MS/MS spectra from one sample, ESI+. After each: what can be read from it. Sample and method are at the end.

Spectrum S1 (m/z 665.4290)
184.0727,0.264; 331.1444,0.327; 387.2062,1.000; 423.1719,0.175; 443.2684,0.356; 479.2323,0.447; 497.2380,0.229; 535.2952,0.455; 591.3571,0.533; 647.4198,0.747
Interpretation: Precursor loses H2O to 647.4198. Candidate ion formulas, none certain: C31H61N4O11+ 0.08. Elutes at 31.1 min.

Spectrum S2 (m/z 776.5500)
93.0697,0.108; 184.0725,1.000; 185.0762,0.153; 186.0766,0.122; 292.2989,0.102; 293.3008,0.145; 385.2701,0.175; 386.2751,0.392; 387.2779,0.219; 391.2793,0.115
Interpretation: By mass alone: 93.0697 C7H9+. Elutes at 41.5 min.

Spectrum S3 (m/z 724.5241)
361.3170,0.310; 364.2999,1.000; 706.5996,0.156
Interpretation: Ion formula C41H75NO7P+; adduct and structure open. A better scan would help confirm this. Elutes at 46.4 min.

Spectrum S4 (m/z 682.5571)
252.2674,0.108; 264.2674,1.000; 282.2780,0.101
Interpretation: Probably HexCer 34:1;O2, C40H77NO8, as [M+H-H2O]+. Estimated probability 0.81. Elutes at 38.5 min.
Assigned peaks: 282.2780: C18H36NO+ | 264.2674: C18H34N+ | 252.2674: C17H34N+

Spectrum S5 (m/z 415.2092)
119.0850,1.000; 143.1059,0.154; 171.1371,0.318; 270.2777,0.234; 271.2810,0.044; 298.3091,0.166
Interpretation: Candidate ion formulas, none certain: C24H31O6+ 0.69. Under C24H31O6+: peaks explained: 171.1371 C10H19O2+, 143.1059 C8H15O2+, 119.0850 C9H11+. Elutes at 30.6 min.

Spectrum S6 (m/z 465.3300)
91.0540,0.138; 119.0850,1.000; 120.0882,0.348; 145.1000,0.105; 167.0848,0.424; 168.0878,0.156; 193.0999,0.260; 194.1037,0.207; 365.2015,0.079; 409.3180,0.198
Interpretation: Candidate ion formulas, none certain: C26H45N2O5+ 0.81. Under C26H45N2O5+: peaks explained: 193.0999 C15H13+, 167.0848 C13H11+, 145.1000 C11H13+, 119.0850 C9H11+, 91.0540 C7H7+. Elutes at 31.7 min.

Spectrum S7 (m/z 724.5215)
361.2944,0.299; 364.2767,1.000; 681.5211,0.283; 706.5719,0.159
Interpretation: Ion formula C41H75NO7P+; adduct and structure open. A better scan would help confirm this. Elutes at 48.0 min.

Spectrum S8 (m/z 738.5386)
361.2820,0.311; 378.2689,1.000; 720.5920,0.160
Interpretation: Tentative composition C42H77NO7P+. Elutes at 44.7 min.

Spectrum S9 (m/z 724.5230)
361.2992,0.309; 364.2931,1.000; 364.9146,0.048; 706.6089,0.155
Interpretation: Tentative composition C41H75NO7P+. A better scan would help confirm this. Much of the strong signal is not assigned to this ion. Elutes at 43.2 min.

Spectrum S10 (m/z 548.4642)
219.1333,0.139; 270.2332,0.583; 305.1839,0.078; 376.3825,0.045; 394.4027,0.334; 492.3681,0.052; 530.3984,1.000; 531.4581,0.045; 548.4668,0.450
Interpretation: Tentative composition C34H62NO4+. A better scan would help confirm this. Elutes at 31.2 min.

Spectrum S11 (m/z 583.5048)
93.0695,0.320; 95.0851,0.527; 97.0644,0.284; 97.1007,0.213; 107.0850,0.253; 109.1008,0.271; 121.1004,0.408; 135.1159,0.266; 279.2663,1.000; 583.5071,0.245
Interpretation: Tentative composition C39H67O3+. Estimated probability 0.51. Elutes at 42.8 min.
Assigned peaks: 583.5071: C39H67O3+ precursor | 279.2663: C19H35O+ | 135.1159: C10H15+ | 121.1004: C9H13+ | 109.1008: C8H13+ | 107.0850: C8H11+ | 97.1007: C7H13+ | 97.0644: C6H9O+ | 95.0851: C7H11+ | 93.0695: C7H9+

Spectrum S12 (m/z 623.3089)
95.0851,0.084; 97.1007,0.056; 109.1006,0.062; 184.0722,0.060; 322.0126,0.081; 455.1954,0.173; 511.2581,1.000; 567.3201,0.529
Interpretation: By mass alone: 109.1006 C8H13+, 97.1007 C7H13+, 95.0851 C7H11+. Candidate ion formulas, none certain: C38H43N2O6+ 0.11. Elutes at 31.2 min.

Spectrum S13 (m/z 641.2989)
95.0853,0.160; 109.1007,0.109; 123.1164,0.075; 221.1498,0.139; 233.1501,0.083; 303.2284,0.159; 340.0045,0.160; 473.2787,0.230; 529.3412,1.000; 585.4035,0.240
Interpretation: By mass alone: 123.1164 C9H15+, 109.1007 C8H13+, 95.0853 C7H11+. Elutes at 41.9 min.

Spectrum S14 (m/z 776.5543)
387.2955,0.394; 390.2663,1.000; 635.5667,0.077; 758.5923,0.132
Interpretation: Ion formula C45H79NO7P+; adduct and structure open. Class: Glycerophospholipids. A better scan would help confirm this. Estimated probability 0.96. Elutes at 43.2 min.

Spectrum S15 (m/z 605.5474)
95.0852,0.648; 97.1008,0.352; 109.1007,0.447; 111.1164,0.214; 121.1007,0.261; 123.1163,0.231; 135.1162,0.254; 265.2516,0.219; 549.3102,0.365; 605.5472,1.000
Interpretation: Tentative composition C39H73O4+. Estimated probability 0.59. Elutes at 33.5 min.
Assigned peaks: 605.5472: C39H73O4+ precursor | 265.2516: C18H33O+ | 135.1162: C10H15+ | 123.1163: C9H15+ | 121.1007: C9H13+ | 111.1164: C8H15+ | 109.1007: C8H13+ | 97.1008: C7H13+ | 95.0852: C7H11+

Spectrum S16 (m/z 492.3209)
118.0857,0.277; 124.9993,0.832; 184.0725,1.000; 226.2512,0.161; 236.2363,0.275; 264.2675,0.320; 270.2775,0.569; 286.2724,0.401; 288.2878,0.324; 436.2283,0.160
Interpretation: Tentative composition C28H47NO4P+. Another ion of the same compound would help confirm this. Estimated probability 0.88. Elutes at 31.0 min.
Assigned peaks: 270.2775: C17H36NO+ | 264.2675: C18H34N+ | 236.2363: C16H30N+ | 226.2512: C15H32N+ | 184.0725: C5H15NO4P+ | 124.9993: C2H6O4P+

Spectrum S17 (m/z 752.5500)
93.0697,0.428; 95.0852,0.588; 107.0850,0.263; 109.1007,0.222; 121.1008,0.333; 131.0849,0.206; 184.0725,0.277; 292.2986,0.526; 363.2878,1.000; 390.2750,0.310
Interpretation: By mass alone: 131.0849 C10H11+, 121.1008 C9H13+, 109.1007 C8H13+, 107.0850 C8H11+, 95.0852 C7H11+, 93.0697 C7H9+. Elutes at 46.0 min.

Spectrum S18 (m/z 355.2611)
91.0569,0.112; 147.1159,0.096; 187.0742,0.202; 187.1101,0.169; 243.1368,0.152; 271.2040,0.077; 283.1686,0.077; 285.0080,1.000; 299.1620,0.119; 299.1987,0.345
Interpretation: Tentative composition C24H35O2+. A better scan would help confirm this. Elutes at 31.7 min.

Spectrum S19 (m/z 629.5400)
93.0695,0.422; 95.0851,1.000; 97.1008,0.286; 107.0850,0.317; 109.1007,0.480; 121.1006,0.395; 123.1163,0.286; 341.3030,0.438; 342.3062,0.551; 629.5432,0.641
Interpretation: By mass alone: 123.1163 C9H15+, 121.1006 C9H13+, 109.1007 C8H13+, 107.0850 C8H11+, 97.1008 C7H13+, 95.0851 C7H11+, 93.0695 C7H9+. Elutes at 46.1 min.

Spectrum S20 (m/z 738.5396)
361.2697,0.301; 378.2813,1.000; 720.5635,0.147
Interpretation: Tentative composition C42H77NO7P+. A better scan would help confirm this. Elutes at 45.8 min.

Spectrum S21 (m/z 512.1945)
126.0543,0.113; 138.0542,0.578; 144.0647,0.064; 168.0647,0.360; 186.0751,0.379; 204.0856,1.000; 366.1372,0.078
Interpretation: Tentatively globo-H, CC(=O)NC1C(O)OC(CO)C(O)C1OC1OC(CO)C(O)C(O)C1OC1OC(C)C(O)C(O)C1O or a related isomer (C20H35NO15, [M+H-H2O]+). Estimated probability 0.52. Elutes at 33.5 min.
Assigned peaks: 366.1372: C14H24NO10+ | 204.0856: C8H14NO5+ | 186.0751: C8H12NO4+ | 168.0647: C8H10NO3+ | 144.0647: C6H10NO3+ | 138.0542: C7H8NO2+ | 126.0543: C6H8NO2+
Chance of each structure for C20H35NO15 [M+H-H2O]+: 27% globo-H, CC(=O)NC1C(O)OC(CO)C(O)C1OC1OC(CO)C(O)C(O)C1OC1OC(C)C(O)C(O)C1O | 8% Glycan Le-X Trisaccharide, CC(=O)NC1C(O)OC(CO)C(OC2OC(CO)C(O)C(O)C2O)C1OC1OC(C)C(O)C(O)C1O | 6% Glycan Le-A Trisaccharide, CC(=O)NC1C(O)OC(CO)C(OC2OC(C)C(O)C(O)C2O)C1OC1OC(CO)C(O)C(O)C1O | 59% not listed

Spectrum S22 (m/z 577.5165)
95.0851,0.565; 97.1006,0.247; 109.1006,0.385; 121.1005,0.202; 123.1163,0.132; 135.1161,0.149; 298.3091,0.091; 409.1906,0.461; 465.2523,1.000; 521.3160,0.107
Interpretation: Tentative composition C37H69O4+. Estimated probability 0.80. Elutes at 35.5 min.
Assigned peaks: 135.1161: C10H15+ | 123.1163: C9H15+ | 121.1005: C9H13+ | 109.1006: C8H13+ | 97.1006: C7H13+ | 95.0851: C7H11+

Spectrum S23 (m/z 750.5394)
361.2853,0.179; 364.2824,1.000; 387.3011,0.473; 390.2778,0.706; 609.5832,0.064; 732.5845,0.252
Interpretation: Tentative composition C43H77NO7P+. A better scan would help confirm this. Estimated probability 0.88. Elutes at 43.2 min.
Assigned peaks: 390.2778: C27H36NO+ | 387.3011: C22H44O3P+ | 364.2824: C22H38NO3+ | 361.2853: C20H42O3P+

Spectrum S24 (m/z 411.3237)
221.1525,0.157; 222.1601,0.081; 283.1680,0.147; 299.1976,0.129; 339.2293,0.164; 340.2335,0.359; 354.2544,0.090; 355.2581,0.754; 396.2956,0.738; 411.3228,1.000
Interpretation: Tentative composition C28H43O2+. Elutes at 31.7 min.

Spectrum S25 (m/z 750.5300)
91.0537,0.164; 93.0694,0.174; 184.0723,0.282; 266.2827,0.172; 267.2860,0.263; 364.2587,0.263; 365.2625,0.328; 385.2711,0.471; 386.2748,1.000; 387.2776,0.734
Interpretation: By mass alone: 93.0694 C7H9+, 91.0537 C7H7+. Elutes at 41.1 min.

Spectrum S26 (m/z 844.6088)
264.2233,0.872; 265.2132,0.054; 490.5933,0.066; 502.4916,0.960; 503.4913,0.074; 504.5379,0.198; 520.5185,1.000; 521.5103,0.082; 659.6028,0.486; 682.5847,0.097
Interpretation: Ion formula C46H86NO12+; adduct and structure open. A better scan would help confirm this. Elutes at 33.5 min.

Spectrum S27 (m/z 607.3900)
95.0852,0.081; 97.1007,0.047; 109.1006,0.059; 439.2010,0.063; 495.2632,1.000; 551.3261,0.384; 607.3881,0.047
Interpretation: Likely formula C38H55O4P ([M+H]+, ion C38H56O4P+). Estimated probability 0.81. Elutes at 31.0 min.
Assigned peaks: 607.3881: C38H56O4P+ precursor | 551.3261: C34H48O4P+ loss of C4H8 | 495.2632: C30H40O4P+ | 439.2010: C26H32O4P+ | 109.1006: C8H13+ | 97.1007: C7H13+ | 95.0852: C7H11+
Chance of each structure for C38H55O4P [M+H]+: 15% CC(C)(C)c1ccc(OP(=O)(Oc2ccc(C(C)(C)C)cc2C(C)(C)C)Oc2ccc(C(C)(C)C)cc2C(C)(C)C)cc1 (in silico) | 6% (2-tert-butylphenyl) bis(2,4-ditert-butylphenyl) phosphate, CC(C)(C)c1ccc(OP(=O)(Oc2ccccc2C(C)(C)C)Oc2ccc(C(C)(C)C)cc2C(C)(C)C)c(C(C)(C)C)c1 | 79% not listed

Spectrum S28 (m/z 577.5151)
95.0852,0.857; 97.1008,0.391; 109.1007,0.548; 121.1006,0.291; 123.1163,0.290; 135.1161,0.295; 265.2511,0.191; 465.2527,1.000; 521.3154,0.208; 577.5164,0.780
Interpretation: Ion formula C37H69O4+; adduct and structure open. Class: Glycerolipids. Estimated probability 1.00. Elutes at 33.4 min.
Assigned peaks: 577.5164: C37H69O4+ precursor | 265.2511: C18H33O+ | 135.1161: C10H15+ | 123.1163: C9H15+ | 121.1006: C9H13+ | 109.1007: C8H13+ | 97.1008: C7H13+ | 95.0852: C7H11+

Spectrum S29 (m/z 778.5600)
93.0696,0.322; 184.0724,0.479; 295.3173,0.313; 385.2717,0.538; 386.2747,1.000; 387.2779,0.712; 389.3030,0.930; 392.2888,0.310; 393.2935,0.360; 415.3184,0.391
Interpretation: By mass alone: 93.0696 C7H9+. Elutes at 48.1 min.

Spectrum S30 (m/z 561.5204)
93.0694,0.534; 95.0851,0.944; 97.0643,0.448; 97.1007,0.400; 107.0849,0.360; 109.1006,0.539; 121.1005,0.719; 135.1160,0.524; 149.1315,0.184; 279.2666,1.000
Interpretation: Likely formula C37H68O3 ([M+H]+, ion C37H69O3+). Estimated probability 0.81. Elutes at 48.4 min.
Assigned peaks: 279.2666: C19H35O+ | 149.1315: C11H17+ | 135.1160: C10H15+ | 121.1005: C9H13+ | 109.1006: C8H13+ | 107.0849: C8H11+ | 97.1007: C7H13+ | 97.0643: C6H9O+ | 95.0851: C7H11+ | 93.0694: C7H9+

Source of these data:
Organism: Homo sapiens
Acquired on: LTQ Orbitrap Velos
Preparation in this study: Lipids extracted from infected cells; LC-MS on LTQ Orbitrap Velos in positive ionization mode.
Treatment: icSARS-CoV delta ORF6 mutant infection
Time: 36 h post-infection
Material: cells
Strain: 2B4
Dose: MOI 5
Method: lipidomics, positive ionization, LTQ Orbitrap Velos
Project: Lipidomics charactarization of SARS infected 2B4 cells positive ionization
Tags: proteomics
